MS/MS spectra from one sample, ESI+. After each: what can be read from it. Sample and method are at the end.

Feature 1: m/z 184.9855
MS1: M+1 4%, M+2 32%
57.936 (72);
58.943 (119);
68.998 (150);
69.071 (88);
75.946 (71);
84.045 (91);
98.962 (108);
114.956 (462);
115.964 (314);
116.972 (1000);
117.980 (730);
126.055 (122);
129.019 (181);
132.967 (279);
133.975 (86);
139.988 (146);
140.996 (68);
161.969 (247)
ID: Likely inorganic or metal-containing ion. Retention 7.2 min. Energy setting: 40.

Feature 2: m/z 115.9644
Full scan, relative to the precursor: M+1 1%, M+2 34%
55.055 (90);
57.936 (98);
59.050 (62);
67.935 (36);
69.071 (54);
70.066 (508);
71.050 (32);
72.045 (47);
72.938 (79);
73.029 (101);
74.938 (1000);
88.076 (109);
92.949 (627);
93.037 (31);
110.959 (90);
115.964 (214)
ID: Reads as nickel adduct ion (NiC2H4NO+). Retention 13.2 min. Energy setting: 40.

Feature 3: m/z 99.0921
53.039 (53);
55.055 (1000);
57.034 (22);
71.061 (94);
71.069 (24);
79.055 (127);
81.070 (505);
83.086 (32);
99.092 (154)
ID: Ion formula probably C5H11N2+. The spectrum may be mixed. Retention 9.1 min. Energy setting: 40.
Assigned peaks: 53.039 C4H5+ (CH6N2 lost); 55.055 C4H7+ (CH4N2 lost); 71.061 C3H7N2+ (C2H4 lost); 99.092 C5H11N2+ (precursor)

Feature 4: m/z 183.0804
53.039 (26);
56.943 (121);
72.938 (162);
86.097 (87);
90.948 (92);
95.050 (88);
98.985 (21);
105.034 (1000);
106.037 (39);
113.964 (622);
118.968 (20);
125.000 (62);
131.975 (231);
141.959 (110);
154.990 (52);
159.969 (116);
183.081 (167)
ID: Best structure, with high confidence: Benzophenone, O=C(c1ccccc1)c1ccccc1 (C13H10O, [M+H]+). Some main peaks are unassigned, so the spectrum may be mixed. The spectrum may be mixed. Retention 9.5 min. Energy setting: 40.

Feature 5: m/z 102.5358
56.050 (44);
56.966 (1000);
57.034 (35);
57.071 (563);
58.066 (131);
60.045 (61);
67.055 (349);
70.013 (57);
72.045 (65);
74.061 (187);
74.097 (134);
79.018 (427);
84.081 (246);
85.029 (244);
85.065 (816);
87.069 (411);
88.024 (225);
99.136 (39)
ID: Unassigned. The spectrum may be mixed. Retention 7.4 min. Energy setting: 40.

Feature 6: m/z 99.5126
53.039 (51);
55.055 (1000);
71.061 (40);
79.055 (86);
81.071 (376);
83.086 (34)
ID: No confident match or formula. The spectrum may be mixed. Retention 8.2 min. Energy setting: 40.

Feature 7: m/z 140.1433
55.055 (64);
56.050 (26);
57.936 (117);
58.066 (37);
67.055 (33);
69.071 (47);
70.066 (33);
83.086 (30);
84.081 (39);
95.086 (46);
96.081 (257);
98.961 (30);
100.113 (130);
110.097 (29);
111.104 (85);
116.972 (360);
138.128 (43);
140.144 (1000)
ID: Composition C9H18N+; not identified further. The spectrum may be mixed. Retention 7.4 min. Energy setting: 40.
Assigned peaks: 55.055 C4H7+ (C5H11N lost); 56.050 C3H6N+ (C6H12 lost); 58.066 C3H8N+ (C6H10 lost); 67.055 C5H7+ (C4H11N lost); 69.071 C5H9+ (C4H9N lost); 70.066 C4H8N+ (C5H10 lost); 83.086 C6H11+ (C3H7N lost); 84.081 C5H10N+ (C4H8 lost); 95.086 C7H11+ (C2H7N lost); 96.081 C6H10N+ (C3H8 lost); 100.113 C6H14N+ (C3H4 lost); 110.097 C7H12N+ (C2H6 lost); 140.144 C9H18N+ (precursor)

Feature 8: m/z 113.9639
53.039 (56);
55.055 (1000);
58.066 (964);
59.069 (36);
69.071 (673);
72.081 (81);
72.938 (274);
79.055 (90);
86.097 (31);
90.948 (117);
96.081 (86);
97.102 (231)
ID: Unknown. The spectrum may be mixed. Retention 9.9 min. Energy setting: 40.

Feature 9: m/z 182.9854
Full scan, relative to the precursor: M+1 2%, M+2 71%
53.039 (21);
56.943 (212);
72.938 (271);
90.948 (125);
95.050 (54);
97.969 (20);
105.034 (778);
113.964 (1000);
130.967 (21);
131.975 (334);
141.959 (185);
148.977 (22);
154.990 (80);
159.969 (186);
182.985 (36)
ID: Likely inorganic or metal-containing ion. Retention 10.6 min. Energy setting: 40.

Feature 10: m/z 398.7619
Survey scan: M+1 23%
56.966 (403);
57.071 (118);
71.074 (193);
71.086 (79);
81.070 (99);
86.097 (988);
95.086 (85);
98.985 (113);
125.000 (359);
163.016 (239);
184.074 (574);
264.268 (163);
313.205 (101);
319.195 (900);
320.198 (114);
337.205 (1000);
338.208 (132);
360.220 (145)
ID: Low-mass fragments fit 95.086 C7H11+, 86.097 C5H12N+, 81.070 C6H9+, 71.086 C5H11+, 57.071 C4H9+. Retention 7.2 min. Energy setting: 40.

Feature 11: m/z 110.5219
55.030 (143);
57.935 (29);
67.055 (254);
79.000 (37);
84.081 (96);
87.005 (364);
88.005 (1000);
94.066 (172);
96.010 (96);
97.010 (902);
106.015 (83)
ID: Unassigned. The spectrum may be mixed. Retention 9.8 min. Energy setting: 40.

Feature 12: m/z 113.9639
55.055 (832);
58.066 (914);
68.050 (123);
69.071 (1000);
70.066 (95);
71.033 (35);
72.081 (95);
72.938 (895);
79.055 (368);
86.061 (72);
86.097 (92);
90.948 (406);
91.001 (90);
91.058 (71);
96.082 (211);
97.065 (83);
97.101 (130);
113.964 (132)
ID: No confident match or formula. The spectrum may be mixed. Retention 7.8 min. Energy setting: 40.

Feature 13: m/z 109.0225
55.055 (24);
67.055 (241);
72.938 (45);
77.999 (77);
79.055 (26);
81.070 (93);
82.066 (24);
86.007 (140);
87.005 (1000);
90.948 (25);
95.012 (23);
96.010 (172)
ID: No annotation. The spectrum may be mixed. Retention 9.9 min. Energy setting: 40.

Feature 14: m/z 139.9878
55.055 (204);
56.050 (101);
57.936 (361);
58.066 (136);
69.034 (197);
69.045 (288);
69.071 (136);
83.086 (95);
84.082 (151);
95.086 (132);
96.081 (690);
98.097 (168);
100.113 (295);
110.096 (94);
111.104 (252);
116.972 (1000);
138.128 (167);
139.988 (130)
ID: Not annotated. The spectrum may be mixed. Retention 8.2 min. Energy setting: 40.

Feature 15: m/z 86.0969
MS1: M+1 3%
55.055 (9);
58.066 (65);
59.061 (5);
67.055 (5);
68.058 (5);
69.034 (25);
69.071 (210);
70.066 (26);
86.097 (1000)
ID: C5H12N+; most likely C5H11N as [M+H]+. No structure assigned. Retention 7.6 min. Energy setting: 40.
Assigned peaks: 55.055 C4H7+ (CH5N lost); 58.066 C3H8N+ (C2H4 lost); 69.071 C5H9+ (NH3 lost); 70.066 C4H8N+ (CH4 lost); 86.097 C5H12N+ (precursor)
Chance of each structure for C5H11N [M+H]+: Piperidine, C1CCNCC1: 0.40; 3-methylbutan-1-imine, CC(C)CC=N: 0.10; 2-methylbutan-1-imine, CCC(C)C=N: 0.04; other: 0.46

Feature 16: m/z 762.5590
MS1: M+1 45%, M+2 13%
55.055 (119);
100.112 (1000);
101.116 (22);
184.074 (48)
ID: Low-mass fragments fit 100.112 C6H14N+, 55.055 C4H7+. Retention 12.6 min. Energy setting: 40.

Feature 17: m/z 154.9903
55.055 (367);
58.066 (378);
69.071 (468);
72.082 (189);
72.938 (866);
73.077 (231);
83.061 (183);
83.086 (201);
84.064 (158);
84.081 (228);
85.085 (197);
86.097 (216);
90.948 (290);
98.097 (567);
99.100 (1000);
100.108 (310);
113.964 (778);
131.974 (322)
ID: No confident match or formula. The spectrum may be mixed. Retention 10.8 min. Energy setting: 40.

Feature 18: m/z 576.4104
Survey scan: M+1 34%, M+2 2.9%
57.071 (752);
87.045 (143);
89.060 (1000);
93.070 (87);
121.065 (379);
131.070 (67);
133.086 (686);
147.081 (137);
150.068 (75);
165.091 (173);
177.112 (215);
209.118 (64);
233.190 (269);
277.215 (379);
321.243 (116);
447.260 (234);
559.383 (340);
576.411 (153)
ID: Tentatively Anapoe-X-114, CC(C)(C)CC(C)(C)c1ccc(OCCOCCOCCOCCOCCOCCOCCOCCO)cc1 or a related isomer (C30H54O9, [M+NH4]+). Retention 9.9 min. Energy setting: 40.
Assigned peaks: 57.071 C4H9+; 87.045 C4H7O2+; 89.060 C4H9O2+; 93.070 C7H9+; 121.065 C8H9O+; 131.070 C6H11O3+; 133.086 C6H13O3+; 147.081 C10H11O+; 165.091 C10H13O2+; 177.112 C8H17O4+; 209.118 C12H17O3+; 233.190 C16H25O+; 447.260 C22H39O9+ (C8H19N lost); 576.411 C30H58NO9+ (precursor)
Chance of each structure for C30H54O9 [M+NH4]+: Anapoe-X-114, CC(C)(C)CC(C)(C)c1ccc(OCCOCCOCCOCCOCCOCCOCCOCCO)cc1: 0.33; CCCCCCCCc1ccc(OCCOCCOCCOCCOCCOCCOCCOCCO)cc1: 0.11; other: 0.56

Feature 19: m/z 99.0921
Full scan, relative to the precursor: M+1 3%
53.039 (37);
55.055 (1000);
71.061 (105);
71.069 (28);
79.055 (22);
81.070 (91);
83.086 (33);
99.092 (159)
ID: Ion formula probably C5H11N2+. Retention 10.2 min. Energy setting: 40.
Assigned peaks: 55.055 C4H7+ (CH4N2 lost); 71.061 C3H7N2+ (C2H4 lost); 99.092 C5H11N2+ (precursor)

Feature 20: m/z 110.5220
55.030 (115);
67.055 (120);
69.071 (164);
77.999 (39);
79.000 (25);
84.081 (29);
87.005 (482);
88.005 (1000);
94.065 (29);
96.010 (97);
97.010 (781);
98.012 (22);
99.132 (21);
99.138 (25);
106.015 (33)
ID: Not annotated. The spectrum may be mixed. Retention 7.7 min. Energy setting: 40.

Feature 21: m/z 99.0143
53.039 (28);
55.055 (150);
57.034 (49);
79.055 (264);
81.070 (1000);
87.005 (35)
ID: No annotation. The spectrum may be mixed. Retention 13.6 min. Energy setting: 40.

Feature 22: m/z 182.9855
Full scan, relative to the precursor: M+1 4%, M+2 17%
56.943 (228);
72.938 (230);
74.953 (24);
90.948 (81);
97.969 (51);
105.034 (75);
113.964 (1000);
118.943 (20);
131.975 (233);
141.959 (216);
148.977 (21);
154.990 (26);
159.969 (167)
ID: Likely inorganic or metal-containing ion. Retention 12.8 min. Energy setting: 40.

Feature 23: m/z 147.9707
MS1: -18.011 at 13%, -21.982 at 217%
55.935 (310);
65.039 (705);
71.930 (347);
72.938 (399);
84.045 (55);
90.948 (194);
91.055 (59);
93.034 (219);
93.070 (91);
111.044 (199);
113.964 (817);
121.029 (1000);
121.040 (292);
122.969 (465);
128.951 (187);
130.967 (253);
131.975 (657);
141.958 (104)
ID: Neutral losses: C2H5NO2 to 72.938. Retention 12.8 min. Energy setting: 40.

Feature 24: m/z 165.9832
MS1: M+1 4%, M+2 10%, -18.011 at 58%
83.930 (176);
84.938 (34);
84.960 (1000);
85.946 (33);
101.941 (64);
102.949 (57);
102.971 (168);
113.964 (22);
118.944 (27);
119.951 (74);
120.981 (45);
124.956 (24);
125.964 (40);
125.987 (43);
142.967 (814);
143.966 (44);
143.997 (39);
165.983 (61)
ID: Likely inorganic or metal-containing ion. Retention 12.7 min. Energy setting: 40.

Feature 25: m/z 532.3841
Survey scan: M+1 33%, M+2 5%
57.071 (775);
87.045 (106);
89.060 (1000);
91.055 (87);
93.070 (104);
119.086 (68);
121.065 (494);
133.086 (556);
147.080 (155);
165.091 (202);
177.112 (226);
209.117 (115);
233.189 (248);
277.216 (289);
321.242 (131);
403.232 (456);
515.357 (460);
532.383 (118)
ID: Tentatively CC(C)(C)CC(C)(C)c1ccc(OCCOCCOCCOCCOCCOCCOCCO)cc1 or a related isomer (C28H50O8, [M+NH4]+). Likely class: Benzene and substituted derivatives. Retention 10.3 min. Energy setting: 40.
Assigned peaks: 57.071 C4H9+; 87.045 C4H7O2+; 91.055 C7H7+; 93.070 C7H9+; 119.086 C9H11+; 121.065 C8H9O+; 147.080 C10H11O+; 165.091 C10H13O2+; 209.117 C12H17O3+; 532.383 C28H54NO8+ (precursor)
Chance of each structure for C28H50O8 [M+NH4]+: CC(C)(C)CC(C)(C)c1ccc(OCCOCCOCCOCCOCCOCCOCCO)cc1: 0.44; other: 0.56

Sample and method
Organism: Mus musculus
Acquired on: ABI Sciex 5600 TripleTOF
Study design: Ovariectomized mice were given irisin or saline, with sham-operated mice as controls, to test effects on bone repair and gut protection. Fecal metabolomics was run on mice.
Sample metadata: material: Feces; treatment: ovariectomy plus saline injection; chromatography: Reversed phase; ACQUITY UPLC BEH C18 (100 x 2.1mm,1.7um); sample source: feces
Dataset: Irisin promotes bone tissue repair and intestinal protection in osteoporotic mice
